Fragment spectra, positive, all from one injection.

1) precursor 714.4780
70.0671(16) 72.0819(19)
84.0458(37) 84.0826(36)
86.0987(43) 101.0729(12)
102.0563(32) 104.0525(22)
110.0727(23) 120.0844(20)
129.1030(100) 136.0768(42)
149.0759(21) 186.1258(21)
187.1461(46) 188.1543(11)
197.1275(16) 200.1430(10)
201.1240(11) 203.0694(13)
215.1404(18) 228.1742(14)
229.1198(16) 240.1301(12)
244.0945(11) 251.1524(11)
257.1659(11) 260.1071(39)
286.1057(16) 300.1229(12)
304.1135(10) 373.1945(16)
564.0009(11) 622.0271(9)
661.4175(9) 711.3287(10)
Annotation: Fragments with one fitting formula: 102.0563 C4H8NO2+, 101.0729 C4H9N2O+, 84.0826 C5H10N+, 84.0458 C4H6NO+, 72.0819 C4H10N+. tR 3.9 min.

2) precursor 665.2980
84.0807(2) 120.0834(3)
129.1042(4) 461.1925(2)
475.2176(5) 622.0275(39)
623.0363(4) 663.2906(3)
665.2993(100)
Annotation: Fragments with one fitting formula: 129.1042 C6H13N2O+, 84.0807 C5H10N+. tR 4.0 min.

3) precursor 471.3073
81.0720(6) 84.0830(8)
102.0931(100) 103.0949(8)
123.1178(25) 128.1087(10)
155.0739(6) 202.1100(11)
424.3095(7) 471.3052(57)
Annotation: Fragments with one fitting formula: 123.1178 C9H15+, 102.0931 C5H12NO+. Candidate ion formulas, none certain: C24H43N2O7+ (77% of fragment height). tR 4.7 min.

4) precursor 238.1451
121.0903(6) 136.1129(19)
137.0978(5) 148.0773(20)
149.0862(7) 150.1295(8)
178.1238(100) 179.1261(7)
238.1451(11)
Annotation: C13H20NO3+; most likely C13H19NO3 as [M+H]+. No structure assigned. Estimated probability 0.84. tR 4.9 min.
Peak formulas, by exact mass: 238.1451 precursor | 178.1238 C11H16NO+ (C2H4O2 lost) | 150.1295 C10H16N+ (C3H4O3 lost) | 148.0773 C9H10NO+ (C4H10O2 lost) | 137.0978 C9H13O+ | 136.1129 C9H14N+

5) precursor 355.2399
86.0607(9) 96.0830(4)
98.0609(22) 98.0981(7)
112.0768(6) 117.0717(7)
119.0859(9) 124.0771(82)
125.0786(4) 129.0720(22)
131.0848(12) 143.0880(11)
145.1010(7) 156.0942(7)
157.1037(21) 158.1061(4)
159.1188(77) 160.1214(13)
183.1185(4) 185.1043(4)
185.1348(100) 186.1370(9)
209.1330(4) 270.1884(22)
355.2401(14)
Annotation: Best ion formula, uncertain: C22H31N2O2+. Estimated probability 0.77. tR 5.1 min.
Peak formulas, by exact mass: 355.2401 precursor | 270.1884 C18H24NO+ (C4H7NO lost) | 185.1348 C14H17+ | 159.1188 C12H15+ | 157.1037 C12H13+ | 143.0880 C11H11+ | 129.0720 C10H9+ | 124.0771 C7H10NO+ | 119.0859 C9H11+ | 117.0717 C9H9+ | 112.0768 C6H10NO+ | 98.0981 C6H12N+ | 98.0609 C5H8NO+ | 86.0607 C4H8NO+

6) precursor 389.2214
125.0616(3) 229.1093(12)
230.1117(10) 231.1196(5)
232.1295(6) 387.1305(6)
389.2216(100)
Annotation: Best ion formula, uncertain: C23H30N2NaO2+. This scan alone may not settle the call. tR 5.3 min.

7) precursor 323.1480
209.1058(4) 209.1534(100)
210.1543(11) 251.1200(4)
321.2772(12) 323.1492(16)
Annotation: Best ion formula, uncertain: C15H24NaO6+. This scan alone may not settle the call. Estimated probability 0.89. tR 5.4 min.
Peak formulas, by exact mass: 323.1492 precursor | 209.1534 C11H22NaO2+

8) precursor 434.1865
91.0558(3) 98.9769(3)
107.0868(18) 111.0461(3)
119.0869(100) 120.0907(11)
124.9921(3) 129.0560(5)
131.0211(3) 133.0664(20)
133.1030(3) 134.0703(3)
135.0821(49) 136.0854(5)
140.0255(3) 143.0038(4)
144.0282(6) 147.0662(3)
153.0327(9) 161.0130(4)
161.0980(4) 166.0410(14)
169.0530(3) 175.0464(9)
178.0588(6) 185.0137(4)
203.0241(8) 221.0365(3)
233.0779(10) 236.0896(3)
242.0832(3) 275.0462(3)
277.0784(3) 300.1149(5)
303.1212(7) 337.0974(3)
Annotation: Fragments with one fitting formula: 119.0869 C9H11+, 107.0868 C8H11+. tR 5.7 min.

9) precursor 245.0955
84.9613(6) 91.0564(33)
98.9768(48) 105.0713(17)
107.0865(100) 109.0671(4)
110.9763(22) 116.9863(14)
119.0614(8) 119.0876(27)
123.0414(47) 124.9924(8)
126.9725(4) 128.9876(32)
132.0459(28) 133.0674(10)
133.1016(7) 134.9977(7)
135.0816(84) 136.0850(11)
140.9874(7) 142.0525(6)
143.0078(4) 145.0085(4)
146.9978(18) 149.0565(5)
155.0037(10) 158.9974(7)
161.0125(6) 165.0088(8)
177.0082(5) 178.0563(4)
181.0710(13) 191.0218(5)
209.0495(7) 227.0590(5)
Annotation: Fragments with one fitting formula: 119.0876 C9H11+, 107.0865 C8H11+, 105.0713 C8H9+. tR 5.7 min.

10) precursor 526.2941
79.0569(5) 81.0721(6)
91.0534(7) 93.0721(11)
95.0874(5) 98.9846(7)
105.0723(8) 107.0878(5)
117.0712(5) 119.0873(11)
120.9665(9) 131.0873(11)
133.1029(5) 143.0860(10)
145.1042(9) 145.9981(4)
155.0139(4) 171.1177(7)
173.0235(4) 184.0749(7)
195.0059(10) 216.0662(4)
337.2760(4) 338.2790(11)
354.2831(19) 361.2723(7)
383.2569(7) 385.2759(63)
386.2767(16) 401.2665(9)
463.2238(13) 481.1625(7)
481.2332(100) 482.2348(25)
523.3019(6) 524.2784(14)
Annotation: Best ion formula, uncertain: C27H45NO7P+. tR 6.2 min.

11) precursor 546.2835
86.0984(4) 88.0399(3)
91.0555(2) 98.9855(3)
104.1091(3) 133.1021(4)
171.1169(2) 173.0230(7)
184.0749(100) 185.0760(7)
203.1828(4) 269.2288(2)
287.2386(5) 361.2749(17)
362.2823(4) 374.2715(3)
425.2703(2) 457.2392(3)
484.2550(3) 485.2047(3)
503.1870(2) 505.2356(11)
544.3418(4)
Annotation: C26H45NO9P+; most likely C26H44NO9P as [M+H]+. No structure assigned. Likely class: Glycerophospholipids. Estimated probability 0.89. tR 6.2 min.
Peak formulas, by exact mass: 361.2749 C23H37O3+ | 287.2386 C20H31O+ | 203.1828 C15H23+ | 184.0749 C5H15NO4P+ | 173.0230 C3H10O6P+

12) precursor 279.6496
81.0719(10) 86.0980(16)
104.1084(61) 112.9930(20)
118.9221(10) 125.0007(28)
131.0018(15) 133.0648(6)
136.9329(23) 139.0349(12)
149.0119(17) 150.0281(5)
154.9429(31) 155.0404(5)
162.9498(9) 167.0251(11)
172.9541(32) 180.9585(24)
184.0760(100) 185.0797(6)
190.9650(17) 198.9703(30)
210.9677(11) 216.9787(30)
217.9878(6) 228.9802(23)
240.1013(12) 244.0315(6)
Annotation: No confident match or formula. tR 6.2 min.

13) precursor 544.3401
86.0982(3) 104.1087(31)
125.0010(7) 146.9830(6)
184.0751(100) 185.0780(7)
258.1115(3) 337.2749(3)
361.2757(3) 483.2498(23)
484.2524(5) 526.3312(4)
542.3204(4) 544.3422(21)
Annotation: Likely the lipid LPC 20:4 (C28H50NO7P, [M+H]+). Estimated probability 0.73. tR 6.3 min.
Peak formulas, by exact mass: 544.3422 precursor | 184.0751 C5H15NO4P+ | 125.0010 C2H6O4P+ | 104.1087 C5H14NO+

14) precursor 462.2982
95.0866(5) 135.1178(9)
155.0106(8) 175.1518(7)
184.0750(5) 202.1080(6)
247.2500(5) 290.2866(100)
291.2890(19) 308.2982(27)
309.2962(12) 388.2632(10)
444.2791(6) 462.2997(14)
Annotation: Likely the lipid LPE O-18:3 (C23H44NO6P, [M+H]+). Estimated probability 0.87. tR 6.3 min.
Peak formulas, by exact mass: 462.2997 precursor | 388.2632 C20H39NO4P+ (C3H6O2 lost) | 308.2982 C20H38NO+ | 290.2866 C20H36N+ | 184.0750 C5H15NO4P+ | 135.1178 C10H15+ | 95.0866 C7H11+

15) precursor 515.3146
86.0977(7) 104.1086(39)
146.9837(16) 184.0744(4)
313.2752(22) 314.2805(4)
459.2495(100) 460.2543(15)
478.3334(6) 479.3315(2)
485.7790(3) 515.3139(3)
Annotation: Fragments with one fitting formula: 104.1086 C5H14NO+, 86.0977 C5H12N+. tR 6.5 min.

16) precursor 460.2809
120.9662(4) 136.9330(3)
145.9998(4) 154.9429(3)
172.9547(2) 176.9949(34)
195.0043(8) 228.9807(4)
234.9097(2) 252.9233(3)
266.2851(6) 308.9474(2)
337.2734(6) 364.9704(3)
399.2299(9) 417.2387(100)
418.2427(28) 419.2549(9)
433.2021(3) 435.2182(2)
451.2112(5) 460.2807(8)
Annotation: Tentatively the lipid LPE O-16:1 (C21H44NO6P, [M+Na]+). Estimated probability 0.52. tR 6.5 min.
Peak formulas, by exact mass: 460.2807 precursor | 419.2549 C19H41NaO6P+ (C2H3N lost) | 417.2387 C19H39NaO6P+ (C2H5N lost) | 399.2299 C19H37NaO5P+ (C2H7NO lost) | 337.2734 C19H38NaO3+ | 266.2851 C18H36N+ | 195.0043 C3H9NaO6P+ | 176.9949 C3H7NaO5P+

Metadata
Species: Mus musculus
Instrument: impact
Preparation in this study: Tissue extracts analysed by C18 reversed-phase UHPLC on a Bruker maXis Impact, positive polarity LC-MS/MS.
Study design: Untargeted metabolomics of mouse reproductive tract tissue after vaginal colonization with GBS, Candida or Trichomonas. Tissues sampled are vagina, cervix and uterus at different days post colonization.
This injection: material: cervix; treatment: Trichomonas colonization; method: C18 RP-UHPLC positive maXis Impact
